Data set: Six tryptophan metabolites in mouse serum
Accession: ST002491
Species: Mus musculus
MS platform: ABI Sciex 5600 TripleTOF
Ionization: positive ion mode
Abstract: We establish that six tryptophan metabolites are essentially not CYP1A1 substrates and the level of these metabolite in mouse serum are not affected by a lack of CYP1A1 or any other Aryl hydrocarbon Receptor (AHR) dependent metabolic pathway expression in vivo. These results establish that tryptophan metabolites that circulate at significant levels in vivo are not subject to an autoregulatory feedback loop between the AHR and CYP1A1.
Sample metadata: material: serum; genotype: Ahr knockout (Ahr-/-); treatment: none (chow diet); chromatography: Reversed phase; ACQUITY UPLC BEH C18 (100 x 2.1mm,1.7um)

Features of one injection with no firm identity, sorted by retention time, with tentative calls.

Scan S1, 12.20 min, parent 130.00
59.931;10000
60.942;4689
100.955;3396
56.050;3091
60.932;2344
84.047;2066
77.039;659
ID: Reads as inorganic or metal-containing ion. Confidence 0.80.

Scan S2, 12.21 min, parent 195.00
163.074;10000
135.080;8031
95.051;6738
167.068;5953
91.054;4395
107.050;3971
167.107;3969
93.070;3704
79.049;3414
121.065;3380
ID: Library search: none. No formula scored well.

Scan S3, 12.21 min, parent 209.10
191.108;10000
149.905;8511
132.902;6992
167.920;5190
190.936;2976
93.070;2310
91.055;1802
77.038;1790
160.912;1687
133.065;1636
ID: Reads as inorganic or metal-containing ion. This scan alone may not settle the call. Confidence 0.78.

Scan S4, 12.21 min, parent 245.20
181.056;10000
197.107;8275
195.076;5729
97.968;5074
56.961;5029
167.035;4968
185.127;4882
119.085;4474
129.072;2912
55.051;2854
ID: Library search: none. No formula scored well. Fragments with one fitting formula: 119.085 C9H11+.

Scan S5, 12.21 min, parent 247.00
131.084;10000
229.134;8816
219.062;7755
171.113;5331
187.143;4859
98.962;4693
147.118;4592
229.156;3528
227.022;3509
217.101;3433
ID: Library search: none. No formula scored well.

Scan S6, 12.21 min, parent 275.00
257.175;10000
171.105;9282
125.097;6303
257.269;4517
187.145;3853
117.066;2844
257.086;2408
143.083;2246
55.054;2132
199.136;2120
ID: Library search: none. No formula scored well. Fragments with one fitting formula: 55.054 C4H7+.

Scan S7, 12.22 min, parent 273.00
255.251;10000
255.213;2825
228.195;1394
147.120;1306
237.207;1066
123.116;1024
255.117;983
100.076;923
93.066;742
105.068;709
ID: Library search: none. No formula scored well.

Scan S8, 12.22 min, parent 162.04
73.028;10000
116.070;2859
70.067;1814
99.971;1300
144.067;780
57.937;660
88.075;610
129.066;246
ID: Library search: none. No formula scored well. Fragments with one fitting formula: 73.028 C3H5O2+.

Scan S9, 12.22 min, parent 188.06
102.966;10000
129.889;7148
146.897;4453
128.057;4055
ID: Reads as inorganic or metal-containing ion. This scan alone may not settle the call. Confidence 0.78.

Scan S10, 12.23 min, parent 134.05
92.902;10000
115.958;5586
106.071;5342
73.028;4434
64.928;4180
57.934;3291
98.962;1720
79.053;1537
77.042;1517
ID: Reads as inorganic or metal-containing ion. This scan alone may not settle the call. Confidence 0.78.

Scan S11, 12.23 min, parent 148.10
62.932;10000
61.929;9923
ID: Reads as inorganic or metal-containing ion. This scan alone may not settle the call. Confidence 0.78.

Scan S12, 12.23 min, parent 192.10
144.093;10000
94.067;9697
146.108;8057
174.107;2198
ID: Reads as inorganic or metal-containing ion. This scan alone may not settle the call. Confidence 0.78.

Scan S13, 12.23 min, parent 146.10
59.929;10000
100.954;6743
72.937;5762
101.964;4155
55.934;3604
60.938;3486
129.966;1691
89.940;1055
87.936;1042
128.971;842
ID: Reads as inorganic or metal-containing ion. Confidence 0.80.

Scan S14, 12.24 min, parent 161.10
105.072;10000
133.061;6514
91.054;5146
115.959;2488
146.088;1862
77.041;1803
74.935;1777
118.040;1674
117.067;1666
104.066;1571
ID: Reads as inorganic or metal-containing ion. This scan alone may not settle the call. Confidence 0.78.

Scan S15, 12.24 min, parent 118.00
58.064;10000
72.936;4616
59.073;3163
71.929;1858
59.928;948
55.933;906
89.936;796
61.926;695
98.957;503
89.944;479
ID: Reads as inorganic or metal-containing ion. Confidence 0.80.

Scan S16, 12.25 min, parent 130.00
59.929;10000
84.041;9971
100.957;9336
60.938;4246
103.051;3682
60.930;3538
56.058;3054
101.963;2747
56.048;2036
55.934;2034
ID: Reads as inorganic or metal-containing ion. Confidence 0.80.

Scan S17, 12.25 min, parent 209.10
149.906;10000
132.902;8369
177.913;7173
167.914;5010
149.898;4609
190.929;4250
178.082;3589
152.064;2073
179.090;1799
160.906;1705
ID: Reads as inorganic or metal-containing ion. Confidence 0.80.

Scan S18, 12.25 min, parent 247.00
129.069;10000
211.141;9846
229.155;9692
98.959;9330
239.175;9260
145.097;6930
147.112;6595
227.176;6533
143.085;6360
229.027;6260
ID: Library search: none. No formula scored well.

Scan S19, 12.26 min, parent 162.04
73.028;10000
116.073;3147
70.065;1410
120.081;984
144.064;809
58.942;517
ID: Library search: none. No formula scored well. Fragments with one fitting formula: 73.028 C3H5O2+.

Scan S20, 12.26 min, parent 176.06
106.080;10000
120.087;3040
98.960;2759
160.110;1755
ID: Reads as inorganic or metal-containing ion. This scan alone may not settle the call. Confidence 0.78.

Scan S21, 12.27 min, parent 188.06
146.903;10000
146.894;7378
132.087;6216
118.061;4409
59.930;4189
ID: Reads as inorganic or metal-containing ion. This scan alone may not settle the call. Confidence 0.78.

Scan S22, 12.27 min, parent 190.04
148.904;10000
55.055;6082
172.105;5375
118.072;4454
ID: Reads as inorganic or metal-containing ion. This scan alone may not settle the call. Confidence 0.78.

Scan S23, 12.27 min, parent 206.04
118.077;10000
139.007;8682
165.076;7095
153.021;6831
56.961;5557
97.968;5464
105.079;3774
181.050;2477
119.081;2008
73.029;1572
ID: Reads as inorganic or metal-containing ion. This scan alone may not settle the call. Confidence 0.78.

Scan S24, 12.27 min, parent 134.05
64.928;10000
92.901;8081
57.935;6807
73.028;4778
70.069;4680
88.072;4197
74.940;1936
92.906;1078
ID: Reads as inorganic or metal-containing ion. This scan alone may not settle the call. Confidence 0.78.

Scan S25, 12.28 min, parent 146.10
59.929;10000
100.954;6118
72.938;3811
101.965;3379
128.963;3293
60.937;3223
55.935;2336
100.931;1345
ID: Reads as inorganic or metal-containing ion. Confidence 0.80.

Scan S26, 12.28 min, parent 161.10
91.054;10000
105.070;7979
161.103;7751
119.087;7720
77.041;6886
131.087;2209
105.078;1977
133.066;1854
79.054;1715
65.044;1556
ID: Reads as inorganic or metal-containing ion. This scan alone may not settle the call. Confidence 0.78. The spectrum may be mixed.

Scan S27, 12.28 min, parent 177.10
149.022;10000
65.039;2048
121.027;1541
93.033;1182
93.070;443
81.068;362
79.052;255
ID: Reads as inorganic or metal-containing ion. This scan alone may not settle the call. Confidence 0.78.

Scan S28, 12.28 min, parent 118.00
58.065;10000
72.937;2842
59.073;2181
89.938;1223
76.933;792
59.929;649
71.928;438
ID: Reads as inorganic or metal-containing ion. This scan alone may not settle the call. Confidence 0.78.

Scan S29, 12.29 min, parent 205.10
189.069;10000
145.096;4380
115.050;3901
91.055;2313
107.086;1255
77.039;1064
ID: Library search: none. No formula scored well. Fragments with one fitting formula: 115.050 C4H7N2O2+, 77.039 C6H5+.

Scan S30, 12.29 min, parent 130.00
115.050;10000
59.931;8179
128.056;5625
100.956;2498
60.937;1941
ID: Reads as inorganic or metal-containing ion. This scan alone may not settle the call. Confidence 0.78.

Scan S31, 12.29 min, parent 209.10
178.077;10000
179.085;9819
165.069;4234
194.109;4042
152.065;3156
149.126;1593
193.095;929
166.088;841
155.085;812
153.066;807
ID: Reads as inorganic or metal-containing ion. This scan alone may not settle the call. Confidence 0.78.

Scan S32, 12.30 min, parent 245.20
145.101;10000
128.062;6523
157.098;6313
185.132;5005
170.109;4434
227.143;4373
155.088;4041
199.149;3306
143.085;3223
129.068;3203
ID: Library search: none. No formula scored well.

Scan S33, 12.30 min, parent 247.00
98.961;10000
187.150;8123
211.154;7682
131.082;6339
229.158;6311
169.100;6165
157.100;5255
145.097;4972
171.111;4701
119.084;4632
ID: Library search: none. No formula scored well.

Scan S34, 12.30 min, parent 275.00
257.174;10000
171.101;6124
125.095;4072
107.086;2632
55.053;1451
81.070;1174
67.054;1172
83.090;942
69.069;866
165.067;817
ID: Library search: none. No formula scored well. Fragments with one fitting formula: 67.054 C5H7+.
